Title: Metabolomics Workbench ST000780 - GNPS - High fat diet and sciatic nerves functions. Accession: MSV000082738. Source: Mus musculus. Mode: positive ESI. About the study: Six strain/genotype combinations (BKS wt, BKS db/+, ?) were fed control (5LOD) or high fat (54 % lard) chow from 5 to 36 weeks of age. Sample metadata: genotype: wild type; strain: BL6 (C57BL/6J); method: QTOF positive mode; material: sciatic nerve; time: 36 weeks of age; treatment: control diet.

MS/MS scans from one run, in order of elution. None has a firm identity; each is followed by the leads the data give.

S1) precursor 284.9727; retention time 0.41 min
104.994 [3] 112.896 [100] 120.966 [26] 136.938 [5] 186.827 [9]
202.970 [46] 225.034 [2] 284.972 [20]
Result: Reads as inorganic or metal-containing ion. Confidence 0.80.

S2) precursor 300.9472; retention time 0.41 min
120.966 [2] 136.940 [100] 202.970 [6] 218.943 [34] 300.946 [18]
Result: Reads as inorganic or metal-containing ion. Confidence 0.80.

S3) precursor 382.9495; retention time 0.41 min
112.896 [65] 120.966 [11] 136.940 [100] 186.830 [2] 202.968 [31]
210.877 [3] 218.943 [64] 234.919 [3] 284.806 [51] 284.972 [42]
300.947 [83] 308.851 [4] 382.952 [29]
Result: Reads as inorganic or metal-containing ion. Confidence 0.80.

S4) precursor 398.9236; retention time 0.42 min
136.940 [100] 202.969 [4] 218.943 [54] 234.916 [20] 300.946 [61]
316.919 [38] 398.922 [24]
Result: Reads as inorganic or metal-containing ion. Confidence 0.80.

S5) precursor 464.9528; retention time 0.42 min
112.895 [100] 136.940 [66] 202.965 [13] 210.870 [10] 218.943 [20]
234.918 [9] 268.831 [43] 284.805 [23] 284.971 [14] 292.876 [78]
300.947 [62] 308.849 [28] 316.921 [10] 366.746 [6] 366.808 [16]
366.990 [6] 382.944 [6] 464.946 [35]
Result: Reads as inorganic or metal-containing ion. Confidence 0.80.

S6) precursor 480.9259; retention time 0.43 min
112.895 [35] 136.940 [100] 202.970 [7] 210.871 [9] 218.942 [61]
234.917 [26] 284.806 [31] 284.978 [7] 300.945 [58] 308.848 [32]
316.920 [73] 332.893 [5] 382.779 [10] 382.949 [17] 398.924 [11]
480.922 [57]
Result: Reads as inorganic or metal-containing ion. Confidence 0.80.

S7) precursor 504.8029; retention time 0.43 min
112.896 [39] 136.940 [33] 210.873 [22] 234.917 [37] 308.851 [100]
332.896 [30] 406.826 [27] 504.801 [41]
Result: Reads as inorganic or metal-containing ion. Confidence 0.80.

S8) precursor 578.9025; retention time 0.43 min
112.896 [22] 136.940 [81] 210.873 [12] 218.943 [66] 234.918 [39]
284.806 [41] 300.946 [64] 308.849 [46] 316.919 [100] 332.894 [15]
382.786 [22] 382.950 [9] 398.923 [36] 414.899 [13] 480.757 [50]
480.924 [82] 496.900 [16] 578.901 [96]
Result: Reads as inorganic or metal-containing ion. Confidence 0.80.

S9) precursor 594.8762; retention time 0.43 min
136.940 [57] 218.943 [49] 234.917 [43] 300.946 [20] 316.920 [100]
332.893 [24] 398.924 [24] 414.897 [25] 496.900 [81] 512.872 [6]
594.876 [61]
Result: Reads as inorganic or metal-containing ion. Confidence 0.80.

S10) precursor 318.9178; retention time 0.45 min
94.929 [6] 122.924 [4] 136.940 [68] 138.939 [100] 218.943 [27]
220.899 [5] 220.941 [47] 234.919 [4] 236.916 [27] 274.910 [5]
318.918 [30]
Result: Reads as inorganic or metal-containing ion. Confidence 0.80.

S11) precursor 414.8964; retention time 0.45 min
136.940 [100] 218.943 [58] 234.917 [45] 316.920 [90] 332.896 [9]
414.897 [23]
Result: Reads as inorganic or metal-containing ion. Confidence 0.80.

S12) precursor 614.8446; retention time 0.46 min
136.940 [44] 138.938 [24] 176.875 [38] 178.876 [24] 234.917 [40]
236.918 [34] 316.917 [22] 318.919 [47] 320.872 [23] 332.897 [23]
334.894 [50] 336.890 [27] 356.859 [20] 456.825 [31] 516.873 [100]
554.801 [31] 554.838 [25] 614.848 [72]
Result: Reads as inorganic or metal-containing ion. Confidence 0.80.

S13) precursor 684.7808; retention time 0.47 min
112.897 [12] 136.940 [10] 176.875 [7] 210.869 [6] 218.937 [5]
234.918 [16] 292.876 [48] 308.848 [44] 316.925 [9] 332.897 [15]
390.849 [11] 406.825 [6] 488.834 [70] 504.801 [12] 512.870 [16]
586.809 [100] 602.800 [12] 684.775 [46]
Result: Reads as inorganic or metal-containing ion. Confidence 0.80.

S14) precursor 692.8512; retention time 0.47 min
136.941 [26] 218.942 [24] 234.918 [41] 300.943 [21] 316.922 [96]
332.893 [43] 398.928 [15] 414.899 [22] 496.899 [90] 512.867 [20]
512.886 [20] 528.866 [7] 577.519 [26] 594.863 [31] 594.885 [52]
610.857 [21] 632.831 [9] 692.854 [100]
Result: Reads as inorganic or metal-containing ion. Confidence 0.80.

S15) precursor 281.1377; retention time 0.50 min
69.036 [18] 85.029 [8][C4H5O2+ (C11H16O3 lost)] 91.054 [8][C7H7+ (C8H14O5 lost)] 98.978 [13] 100.975 [14]
107.086 [43][C8H11+ (C7H10O5 lost)] 119.088 [11] 129.056 [13][C6H9O3+ (C9H12O2 lost)] 135.082 [100][C9H11O+ (C6H10O4 lost)] 136.977 [13]
138.974 [28] 147.066 [17][C6H11O4+ (C9H10O lost)] 158.999 [10] 160.998 [20] 182.969 [11]
202.050 [11] 221.028 [9] 281.140 [82][precursor]
Result: The ion is C15H21O5+. This scan alone may not settle the call. Confidence 0.97.

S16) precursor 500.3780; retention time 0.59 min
59.051 [10] 115.076 [1] 117.091 [9][C6H13O2+] 175.132 [13][C9H19O3+] 233.173 [10]
251.189 [3] 291.218 [7] 349.259 [5] 483.352 [73][C24H51O9+ (NH3 lost)] 500.376 [100][precursor]
Result: Tentatively PPG (8), CC(O)COC(C)COC(C)COC(C)COC(C)COC(C)COC(C)COC(C)CO or a related isomer (C24H50O9, [M+NH4]+). Class: Organooxygen compounds. Confidence 0.68.
Ranked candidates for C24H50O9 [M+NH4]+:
- PPG (8), CC(O)COC(C)COC(C)COC(C)COC(C)COC(C)COC(C)COC(C)CO, p=0.20
- CC(O)COC(C)COC(C)COC(C)COCC(C)OCC(C)OCC(C)OCC(C)O, p=0.07
- OCCCOCCCOCCCOCCCOCCCOCCCOCCCOCCCO, p=0.06
- none of these, p=0.67

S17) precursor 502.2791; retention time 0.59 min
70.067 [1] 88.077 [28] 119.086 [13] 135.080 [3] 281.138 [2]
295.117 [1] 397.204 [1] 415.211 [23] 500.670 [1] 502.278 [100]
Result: By mass alone: 119.086 C9H11+, 88.077 C4H10NO+. Tentative formulas, best first: C28H40NO7+ (score 0.50, explains 90%). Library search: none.

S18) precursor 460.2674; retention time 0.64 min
107.086 [2] 119.086 [52][C9H11+] 129.055 [2] 135.081 [17][C9H11O+] 147.066 [2]
281.136 [9] 295.118 [2] 397.203 [3] 415.211 [68][C24H31O6+ (C2H7N lost)] 460.269 [100][precursor]
Result: Ion formula probably C26H38NO6+. Confidence 0.59.

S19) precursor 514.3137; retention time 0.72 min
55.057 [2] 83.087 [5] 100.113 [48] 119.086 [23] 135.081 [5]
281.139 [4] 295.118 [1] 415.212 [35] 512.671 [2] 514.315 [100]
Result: By mass alone: 119.086 C9H11+, 100.113 C6H14N+, 83.087 C6H11+. Tentative formulas, best first: C30H44NO6+ (score 0.44, explains 89%). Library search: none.

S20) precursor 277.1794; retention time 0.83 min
57.073 [4] 95.049 [2] 98.977 [7] 119.088 [2] 125.061 [5]
133.102 [2] 137.060 [17][C8H9O2+ (C9H16O lost)] 151.114 [4] 157.017 [6] 158.013 [5]
160.091 [2] 165.055 [22][C9H9O3+ (C8H16 lost)] 175.110 [4] 193.122 [12][C12H17O2+ (C5H8O lost)] 217.019 [6]
221.118 [69][C13H17O3+ (C4H8 lost)] 249.186 [2] 277.180 [100][precursor]
Result: Likely formula C17H24O3 ([M+H]+, ion C17H25O3+). Confidence 0.86.

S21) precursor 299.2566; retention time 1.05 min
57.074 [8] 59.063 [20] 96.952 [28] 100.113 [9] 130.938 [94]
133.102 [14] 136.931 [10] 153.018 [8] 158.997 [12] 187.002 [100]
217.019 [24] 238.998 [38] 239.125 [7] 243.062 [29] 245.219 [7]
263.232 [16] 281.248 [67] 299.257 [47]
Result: Ion formula probably C18H35O3+.

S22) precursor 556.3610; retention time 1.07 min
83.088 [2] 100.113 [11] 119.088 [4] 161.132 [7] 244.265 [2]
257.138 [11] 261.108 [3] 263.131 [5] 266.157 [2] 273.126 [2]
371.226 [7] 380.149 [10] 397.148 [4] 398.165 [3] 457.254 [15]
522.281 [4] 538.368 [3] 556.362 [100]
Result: By mass alone: 100.113 C6H14N+. No confident formula. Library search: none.

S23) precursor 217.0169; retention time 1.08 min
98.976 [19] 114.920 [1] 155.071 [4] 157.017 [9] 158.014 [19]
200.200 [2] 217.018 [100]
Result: Probably not a sample metabolite as such: iron adduct ion, FeC10H11NO+. Confidence 0.55.

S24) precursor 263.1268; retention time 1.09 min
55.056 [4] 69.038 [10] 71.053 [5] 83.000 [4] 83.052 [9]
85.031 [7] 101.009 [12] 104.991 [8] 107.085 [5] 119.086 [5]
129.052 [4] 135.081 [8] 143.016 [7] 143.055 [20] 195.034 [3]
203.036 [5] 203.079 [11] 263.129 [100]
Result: Ion formula probably C15H19O4+. This scan alone may not settle the call.

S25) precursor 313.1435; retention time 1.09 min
65.040 [2] 91.055 [85][C7H7+] 121.030 [4] 149.023 [100][C8H5O3+ (C11H16O lost)] 205.086 [24][C12H13O3+ (C7H8O lost)]
239.070 [3] 313.144 [23][precursor]
Result: Likely Benzyl butyl phthalate, CCCCOC(=O)c1ccccc1C(=O)OCc1ccccc1 or a close isomer (C19H20O4, [M+H]+). Class: Benzene and substituted derivatives. Confidence 0.81.
Ranked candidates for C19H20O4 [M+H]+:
- Benzyl butyl phthalate, CCCCOC(=O)c1ccccc1C(=O)OCc1ccccc1, p=0.45
- none of these, p=0.55
